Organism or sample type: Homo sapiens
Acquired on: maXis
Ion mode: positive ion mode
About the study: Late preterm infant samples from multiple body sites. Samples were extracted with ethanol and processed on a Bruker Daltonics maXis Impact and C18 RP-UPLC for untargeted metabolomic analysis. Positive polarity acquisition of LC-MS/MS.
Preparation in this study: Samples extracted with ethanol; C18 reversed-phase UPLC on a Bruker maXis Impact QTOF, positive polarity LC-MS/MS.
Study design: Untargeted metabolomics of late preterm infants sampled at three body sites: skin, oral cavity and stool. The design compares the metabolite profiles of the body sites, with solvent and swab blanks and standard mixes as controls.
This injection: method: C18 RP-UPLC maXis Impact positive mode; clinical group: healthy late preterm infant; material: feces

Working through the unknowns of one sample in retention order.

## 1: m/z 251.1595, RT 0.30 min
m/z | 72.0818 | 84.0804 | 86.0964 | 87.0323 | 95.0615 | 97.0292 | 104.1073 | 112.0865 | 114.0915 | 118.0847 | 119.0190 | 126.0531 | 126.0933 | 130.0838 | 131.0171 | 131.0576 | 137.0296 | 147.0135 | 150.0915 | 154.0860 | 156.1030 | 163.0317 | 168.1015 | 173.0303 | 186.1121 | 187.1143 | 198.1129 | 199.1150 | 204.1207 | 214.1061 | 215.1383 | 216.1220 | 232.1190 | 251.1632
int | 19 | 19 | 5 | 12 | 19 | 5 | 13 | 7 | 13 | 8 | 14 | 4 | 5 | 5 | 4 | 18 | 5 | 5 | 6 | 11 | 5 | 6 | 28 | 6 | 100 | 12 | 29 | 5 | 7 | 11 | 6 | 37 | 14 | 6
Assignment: Precursor loses H2O + NH3 to 216.1220. C10H23N2O5+; most likely C10H22N2O5 as [M+H]+. No structure assigned. This scan alone may not settle the call.

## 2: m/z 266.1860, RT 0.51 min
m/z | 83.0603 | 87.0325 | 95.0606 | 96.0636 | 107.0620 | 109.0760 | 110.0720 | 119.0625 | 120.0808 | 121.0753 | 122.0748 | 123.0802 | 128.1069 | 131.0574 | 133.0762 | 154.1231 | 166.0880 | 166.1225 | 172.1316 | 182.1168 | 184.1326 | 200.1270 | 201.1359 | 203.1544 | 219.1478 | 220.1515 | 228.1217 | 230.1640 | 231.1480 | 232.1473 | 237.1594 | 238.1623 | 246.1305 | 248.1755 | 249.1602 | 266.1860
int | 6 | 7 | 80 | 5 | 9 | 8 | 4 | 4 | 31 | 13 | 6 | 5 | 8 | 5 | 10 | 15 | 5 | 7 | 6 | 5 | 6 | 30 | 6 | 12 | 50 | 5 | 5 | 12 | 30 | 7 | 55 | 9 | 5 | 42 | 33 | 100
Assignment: Precursor loses NH3 to 249.1602, H2O to 248.1755, H2O + NH3 to 231.1480, 2 H2O to 230.1640. Peaks explained: 249.1602 C14H21N2O2+, 248.1755 C14H22N3O+, 237.1594 C13H21N2O2+, 219.1478 C13H19N2O+, 120.0808 C8H10N+, 95.0606 C5H7N2+. Ion formula probably C14H24N3O2+.

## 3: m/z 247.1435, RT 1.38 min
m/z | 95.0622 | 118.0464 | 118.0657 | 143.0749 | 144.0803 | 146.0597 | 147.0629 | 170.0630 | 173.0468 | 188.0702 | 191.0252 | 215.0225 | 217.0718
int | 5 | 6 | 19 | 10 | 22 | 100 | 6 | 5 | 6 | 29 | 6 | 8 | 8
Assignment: Precursor loses C3H9N to 188.0702. Ion formula probably C14H19N2O2+. This scan alone may not settle the call.

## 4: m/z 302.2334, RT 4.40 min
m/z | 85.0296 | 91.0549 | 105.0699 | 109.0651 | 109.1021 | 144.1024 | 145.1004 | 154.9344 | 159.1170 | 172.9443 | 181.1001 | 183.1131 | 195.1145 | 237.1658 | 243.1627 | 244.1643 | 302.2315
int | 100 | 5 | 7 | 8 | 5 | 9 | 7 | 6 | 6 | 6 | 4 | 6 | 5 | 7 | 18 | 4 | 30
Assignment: Fragment formulas: 145.1004 C11H13+, 144.1024 C7H14NO2+, 109.0651 C7H9O+, 85.0296 C4H5O2+. Ion formula probably C16H32NO4+.

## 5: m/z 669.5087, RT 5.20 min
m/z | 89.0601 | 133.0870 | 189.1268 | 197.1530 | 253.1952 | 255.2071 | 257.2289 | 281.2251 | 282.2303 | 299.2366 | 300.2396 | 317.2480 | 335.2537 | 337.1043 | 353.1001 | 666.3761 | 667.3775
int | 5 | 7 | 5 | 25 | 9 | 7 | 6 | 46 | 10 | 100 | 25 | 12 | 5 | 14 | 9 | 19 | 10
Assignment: Assigned ions: 299.2366 C21H31O+, 281.2251 C21H29+, 197.1530 C12H21O2+. Ion formula probably C42H69O6+.

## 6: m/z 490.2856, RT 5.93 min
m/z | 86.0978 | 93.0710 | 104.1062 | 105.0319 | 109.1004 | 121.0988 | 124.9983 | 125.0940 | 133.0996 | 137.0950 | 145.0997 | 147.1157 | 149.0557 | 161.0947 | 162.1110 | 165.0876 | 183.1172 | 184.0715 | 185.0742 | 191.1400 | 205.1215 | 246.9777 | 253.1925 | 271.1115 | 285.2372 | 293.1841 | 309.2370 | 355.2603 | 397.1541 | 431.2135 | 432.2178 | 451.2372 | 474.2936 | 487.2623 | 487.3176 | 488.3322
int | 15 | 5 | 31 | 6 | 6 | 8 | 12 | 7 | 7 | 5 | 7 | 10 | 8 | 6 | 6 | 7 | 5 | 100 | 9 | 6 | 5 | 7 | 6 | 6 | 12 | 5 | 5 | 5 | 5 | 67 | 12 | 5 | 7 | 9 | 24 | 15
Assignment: Precursor loses C3H9N to 431.2135. Fragments: 431.2135 C19H37NaO7P+, 104.1062 C5H14NO+. Ion formula probably C22H46NNaO7P+. Class: Glycerophospholipids.

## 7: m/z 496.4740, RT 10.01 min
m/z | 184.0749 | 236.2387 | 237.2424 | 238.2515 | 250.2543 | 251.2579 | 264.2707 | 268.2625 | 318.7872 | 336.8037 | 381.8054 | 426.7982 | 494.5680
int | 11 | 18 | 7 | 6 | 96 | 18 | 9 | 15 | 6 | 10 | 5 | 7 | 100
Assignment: Assigned ions: 268.2625 C17H34NO+, 264.2707 C18H34N+, 250.2543 C17H32N+, 236.2387 C16H30N+. Composition C31H62NO3+; not identified further.

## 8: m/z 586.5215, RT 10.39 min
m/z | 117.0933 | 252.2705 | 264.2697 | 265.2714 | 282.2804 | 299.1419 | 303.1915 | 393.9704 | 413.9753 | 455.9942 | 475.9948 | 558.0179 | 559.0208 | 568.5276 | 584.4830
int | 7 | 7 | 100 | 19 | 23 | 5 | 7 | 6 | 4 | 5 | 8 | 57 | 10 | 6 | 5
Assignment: C38H68NO3+; most likely C38H67NO3 as [M+H]+. No structure assigned. This scan alone may not settle the call.
